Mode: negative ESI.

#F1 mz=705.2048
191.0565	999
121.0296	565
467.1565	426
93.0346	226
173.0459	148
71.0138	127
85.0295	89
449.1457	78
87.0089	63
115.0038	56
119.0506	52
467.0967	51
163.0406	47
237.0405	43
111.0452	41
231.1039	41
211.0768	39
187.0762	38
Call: Ranked ion formulas (unconfirmed): C33H37O17- 0.70. The first would be C33H38O17 as [M-H]-. Assuming C33H37O17-: main product ions: 467.1565 C22H27O11-, 449.1457 C22H25O10-, 237.0405 C11H9O6-, 231.1039 C14H15O3-, 191.0565 C7H11O6-, 173.0459 C7H9O5-, 163.0406 C9H7O3-, 121.0296 C7H5O2-, 119.0506 C8H7O-, 115.0038 C4H3O4-, 111.0452 C6H7O2-, 93.0346 C6H5O-, 87.0089 C3H3O3-, 85.0295 C4H5O2-, 71.0138 C3H3O2-. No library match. Collision energy 27.5.

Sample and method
Species named by the depositors: Prunus persica
Acquired on: Q Exactive
Dataset: Reference metabolome of Prunus persica, several tissues, redundant spectra removed
